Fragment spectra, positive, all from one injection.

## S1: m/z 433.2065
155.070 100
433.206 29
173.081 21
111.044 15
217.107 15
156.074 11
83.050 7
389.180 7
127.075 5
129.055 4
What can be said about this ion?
Tentatively 1,4,7,14,17,20-hexaoxacyclohexacosane-8,13,21,26-tetrone, O=C1CCCCC(=O)OCCOCCOC(=O)CCCCC(=O)OCCOCCO1 (C20H32O10, [M+H]+). Likely class: Carboxylic acids and derivatives. Estimated probability 0.67. tR 6.2 min.
Peaks: 433.206 precursor; 389.180 C18H29O9+ (C2H4O lost); 217.107 C10H17O5+; 129.055 C6H9O3+; 127.075 C7H11O2+; 111.044 C6H7O2+; 83.050 C5H7O+
Possible structures for C20H32O10 [M+H]+ (probability): 1,4,7,14,17,20-hexaoxacyclohexacosane-8,13,21,26-tetrone, O=C1CCCCC(=O)OCCOCCOC(=O)CCCCC(=O)OCCOCCO1 (0.67); something else (0.33)

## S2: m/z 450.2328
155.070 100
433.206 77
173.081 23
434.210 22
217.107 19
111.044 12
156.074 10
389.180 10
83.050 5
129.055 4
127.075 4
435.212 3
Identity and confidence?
[M+NH4]+ of C20H32O10, probably 1,4,7,14,17,20-hexaoxacyclohexacosane-8,13,21,26-tetrone, O=C1CCCCC(=O)OCCOCCOC(=O)CCCCC(=O)OCCOCCO1. Likely class: Carboxylic acids and derivatives. Estimated probability 0.74. tR 6.2 min.
Peaks: 433.206 C20H33O10+ (NH3 lost); 389.180 C18H29O9+ (C2H7NO lost); 217.107 C10H17O5+; 129.055 C6H9O3+; 111.044 C6H7O2+; 83.050 C5H7O+
Possible structures for C20H32O10 [M+NH4]+ (probability): 1,4,7,14,17,20-hexaoxacyclohexacosane-8,13,21,26-tetrone, O=C1CCCCC(=O)OCCOCCOC(=O)CCCCC(=O)OCCOCCO1 (0.74); something else (0.26)

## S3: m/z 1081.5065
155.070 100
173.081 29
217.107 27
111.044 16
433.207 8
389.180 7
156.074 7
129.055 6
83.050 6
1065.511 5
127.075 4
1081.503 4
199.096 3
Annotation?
Tentative composition C50H81O25+. Estimated probability 0.56. tR 6.2 min.
Peaks: 1081.503 precursor; 433.207 C20H33O10+; 389.180 C18H29O9+; 217.107 C10H17O5+; 129.055 C6H9O3+; 111.044 C6H7O2+; 83.050 C5H7O+

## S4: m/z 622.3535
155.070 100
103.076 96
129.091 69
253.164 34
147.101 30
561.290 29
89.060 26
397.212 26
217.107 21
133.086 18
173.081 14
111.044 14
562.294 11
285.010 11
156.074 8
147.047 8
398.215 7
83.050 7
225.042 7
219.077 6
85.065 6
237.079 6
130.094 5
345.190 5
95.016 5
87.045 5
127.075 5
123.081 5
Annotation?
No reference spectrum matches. No confident formula. By mass alone: 89.060 C4H9O2+, 87.045 C4H7O2+. Commonly read as 89.060 (polyethylene glycol unit), though other structures fit. tR 6.2 min.

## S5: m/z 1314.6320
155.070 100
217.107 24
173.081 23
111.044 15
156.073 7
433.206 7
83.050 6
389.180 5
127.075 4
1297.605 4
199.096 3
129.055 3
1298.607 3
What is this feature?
Likely formula C30H48O15 ([2M+NH4]+, ion C60H100NO30+). Likely class: Carboxylic acids and derivatives. Another ion of the same compound would help confirm this. Estimated probability 0.88. tR 6.2 min.
Peaks: 389.180 C18H29O9+; 217.107 C10H17O5+; 127.075 C7H11O2+; 111.044 C6H7O2+; 83.050 C5H7O+

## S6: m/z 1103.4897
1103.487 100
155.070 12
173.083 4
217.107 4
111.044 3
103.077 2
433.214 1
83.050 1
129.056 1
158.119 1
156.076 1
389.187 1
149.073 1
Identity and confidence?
Tentative composition C52H79O25+. A better scan would help confirm this. Estimated probability 0.73. tR 6.2 min.
Peaks: 1103.487 precursor; 433.214 C31H29O2+; 217.107 C10H17O5+; 129.056 C6H9O3+; 111.044 C6H7O2+; 103.077 C5H11O2+; 83.050 C5H7O+
Possible structures for C52H78O25 [M+H]+ (probability): COCC1OC(OC2C(COCc3ccccc3)OC(C)C(OC)C2OC)C(OC)C(OC)C1OC1OC(CO)C(OC2OC(CO)C(OC3OC4COC(c5ccccc5)OC4C(O)C3O)C(O)C2O)C(OC)C1OC (0.11); something else (0.89)

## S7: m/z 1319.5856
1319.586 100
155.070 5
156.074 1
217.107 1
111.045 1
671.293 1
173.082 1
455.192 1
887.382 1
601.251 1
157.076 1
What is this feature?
Likely formula C30H48O15 ([2M+Na]+, ion C60H96NaO30+). Likely class: Carboxylic acids and derivatives. Another ion of the same compound would help confirm this. Estimated probability 0.85. tR 6.3 min.
Peaks: 1319.586 precursor; 111.045 C6H7O2+

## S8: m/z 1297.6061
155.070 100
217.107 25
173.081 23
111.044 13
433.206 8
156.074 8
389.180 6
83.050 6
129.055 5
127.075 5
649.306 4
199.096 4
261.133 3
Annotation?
Tentative composition C60H97O30+. Estimated probability 0.66. tR 6.3 min.
Peaks: 389.180 C18H29O9+; 217.107 C10H17O5+; 129.055 C6H9O3+; 127.075 C7H11O2+; 111.044 C6H7O2+; 83.050 C5H7O+

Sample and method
Species: Homo sapiens
Instrument: Q Exactive
Study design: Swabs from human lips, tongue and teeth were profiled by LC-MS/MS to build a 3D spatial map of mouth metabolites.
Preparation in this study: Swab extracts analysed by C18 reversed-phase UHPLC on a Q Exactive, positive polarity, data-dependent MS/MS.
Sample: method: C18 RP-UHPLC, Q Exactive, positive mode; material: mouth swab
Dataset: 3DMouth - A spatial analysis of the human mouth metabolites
Tags: Human, Swab, Mouth, Teeth
